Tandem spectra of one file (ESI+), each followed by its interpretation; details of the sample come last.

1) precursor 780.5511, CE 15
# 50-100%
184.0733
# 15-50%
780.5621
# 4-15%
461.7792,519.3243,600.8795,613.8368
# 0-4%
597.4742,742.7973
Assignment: Probably PC 36:5, C44H78NO8P, as [M+H]+. The spectrum may be mixed. RT 12.9 min.
Annotated peaks: 780.5621 precursor; 519.3243 C30H48O5P+; 184.0733 C5H15NO4P+

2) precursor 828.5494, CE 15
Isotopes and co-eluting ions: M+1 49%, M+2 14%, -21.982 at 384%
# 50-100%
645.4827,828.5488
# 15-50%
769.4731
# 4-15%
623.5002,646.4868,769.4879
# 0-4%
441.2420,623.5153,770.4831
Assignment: Likely formula C46H80NO8P ([M+Na]+, ion C46H80NNaO8P+). Likely class: Glycerophospholipids. RT 13.0 min.
Annotated peaks: 828.5488 precursor; 769.4731 C43H71NaO8P+ (loss of C3H9N)

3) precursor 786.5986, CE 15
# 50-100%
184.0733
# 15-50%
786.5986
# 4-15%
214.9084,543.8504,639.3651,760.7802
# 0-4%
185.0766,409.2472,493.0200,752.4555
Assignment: Tentative composition C44H85NO8P+. Likely class: Glycerophospholipids. The spectrum may be mixed. RT 13.0 min.
Annotated peaks: 786.5986 precursor; 184.0733 C5H15NO4P+

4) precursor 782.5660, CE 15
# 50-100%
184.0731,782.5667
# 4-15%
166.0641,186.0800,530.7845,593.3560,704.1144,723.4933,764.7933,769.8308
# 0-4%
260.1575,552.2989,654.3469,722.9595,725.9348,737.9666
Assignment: Probably PC 36:4, C44H80NO8P, as [M+H]+. The spectrum may be mixed. RT 13.1 min.
Annotated peaks: 782.5667 precursor; 723.4933 C41H72O8P+ (loss of C3H9N); 184.0731 C5H15NO4P+

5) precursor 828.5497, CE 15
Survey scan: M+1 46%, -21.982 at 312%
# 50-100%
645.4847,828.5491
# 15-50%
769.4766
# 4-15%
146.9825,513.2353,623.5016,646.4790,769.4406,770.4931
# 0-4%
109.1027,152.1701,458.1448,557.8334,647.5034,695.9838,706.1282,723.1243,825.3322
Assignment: Likely formula C46H80NO8P ([M+Na]+, ion C46H80NNaO8P+). Likely class: Glycerophospholipids. A better scan would help confirm this. RT 13.1 min.
Annotated peaks: 828.5491 precursor; 769.4766 C43H71NaO8P+ (loss of C3H9N); 513.2353 C27H39NaO6P+; 146.9825 C2H5NaO4P+; 109.1027 C8H13+

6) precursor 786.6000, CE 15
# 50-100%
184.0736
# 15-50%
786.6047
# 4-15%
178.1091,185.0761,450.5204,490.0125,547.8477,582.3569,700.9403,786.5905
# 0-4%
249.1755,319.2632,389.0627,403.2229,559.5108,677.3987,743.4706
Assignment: Tentative composition C44H85NO8P+. Likely class: Glycerophospholipids. The spectrum may be mixed. RT 13.2 min.
Annotated peaks: 786.6047 precursor; 184.0736 C5H15NO4P+; 178.1091 C7H16NO4+

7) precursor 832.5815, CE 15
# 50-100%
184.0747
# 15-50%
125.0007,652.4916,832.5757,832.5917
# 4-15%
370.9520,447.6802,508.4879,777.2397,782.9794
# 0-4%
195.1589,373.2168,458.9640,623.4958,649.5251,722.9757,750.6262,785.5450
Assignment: Tentative composition C48H83NO8P+. The spectrum may be mixed. RT 13.3 min.
Annotated peaks: 832.5917 precursor; 832.5757 precursor; 508.4879 C36H62N+; 125.0007 C2H6O4P+

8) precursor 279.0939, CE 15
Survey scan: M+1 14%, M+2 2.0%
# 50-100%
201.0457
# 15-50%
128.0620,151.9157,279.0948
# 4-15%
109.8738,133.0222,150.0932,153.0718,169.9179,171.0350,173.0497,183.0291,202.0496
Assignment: Tentatively Triphenylphosphine oxide, O=P(c1ccccc1)(c1ccccc1)c1ccccc1 or a related isomer (C18H15OP, [M+H]+). Likely class: Benzene and substituted derivatives. RT 14.3 min.
Chance of each structure for C18H15OP [M+H]+: 0.36 Triphenylphosphine oxide, O=P(c1ccccc1)(c1ccccc1)c1ccccc1; 0.64 none of these
Annotated peaks: 279.0948 precursor; 201.0457 C12H10OP+ (loss of C6H6)

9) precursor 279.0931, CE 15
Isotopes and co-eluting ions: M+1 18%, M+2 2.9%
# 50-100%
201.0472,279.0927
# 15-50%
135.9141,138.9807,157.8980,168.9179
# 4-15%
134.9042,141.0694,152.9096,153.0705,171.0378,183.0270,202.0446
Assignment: Tentatively Triphenylphosphine oxide, O=P(c1ccccc1)(c1ccccc1)c1ccccc1 or a related isomer (C18H15OP, [M+H]+). RT 14.4 min.

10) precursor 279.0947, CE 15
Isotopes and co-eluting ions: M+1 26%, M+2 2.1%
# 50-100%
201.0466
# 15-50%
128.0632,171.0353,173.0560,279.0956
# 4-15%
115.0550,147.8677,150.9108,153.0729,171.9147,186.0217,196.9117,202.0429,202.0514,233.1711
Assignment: Likely Triphenylphosphine oxide, O=P(c1ccccc1)(c1ccccc1)c1ccccc1 (C18H15OP, [M+H]+). Likely class: Benzene and substituted derivatives. RT 14.6 min.
Chance of each structure for C18H15OP [M+H]+: 0.79 Triphenylphosphine oxide, O=P(c1ccccc1)(c1ccccc1)c1ccccc1; 0.21 none of these
Annotated peaks: 279.0956 precursor; 201.0466 C12H10OP+ from *P(=O)(c1ccccc1)c1ccccc1

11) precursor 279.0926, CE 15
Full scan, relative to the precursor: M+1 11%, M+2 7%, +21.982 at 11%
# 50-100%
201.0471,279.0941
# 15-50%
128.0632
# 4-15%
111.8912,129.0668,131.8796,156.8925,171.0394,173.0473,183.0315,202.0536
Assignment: [M+H]+ of C18H15OP; best candidate, uncertain: Triphenylphosphine oxide, O=P(c1ccccc1)(c1ccccc1)c1ccccc1. Likely class: Benzene and substituted derivatives. A better scan would help confirm this. RT 14.7 min.
Chance of each structure for C18H15OP [M+H]+: 0.58 Triphenylphosphine oxide, O=P(c1ccccc1)(c1ccccc1)c1ccccc1; 0.42 none of these
Annotated peaks: 279.0941 precursor; 201.0471 C12H10OP+ (loss of C6H6)

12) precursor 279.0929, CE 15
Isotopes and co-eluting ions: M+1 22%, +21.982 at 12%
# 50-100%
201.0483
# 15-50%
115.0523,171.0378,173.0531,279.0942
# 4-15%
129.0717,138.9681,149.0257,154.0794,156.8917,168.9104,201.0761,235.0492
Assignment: [M+H]+ of C18H15OP; best candidate, uncertain: Triphenylphosphine oxide, O=P(c1ccccc1)(c1ccccc1)c1ccccc1. Likely class: Benzene and substituted derivatives. A better scan would help confirm this. RT 15.0 min.
Chance of each structure for C18H15OP [M+H]+: 0.58 Triphenylphosphine oxide, O=P(c1ccccc1)(c1ccccc1)c1ccccc1; 0.42 none of these
Annotated peaks: 279.0942 precursor; 201.0483 C12H10OP+ (loss of C6H6)

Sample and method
Mass spectrometer: Waters SYNAPT G2-S
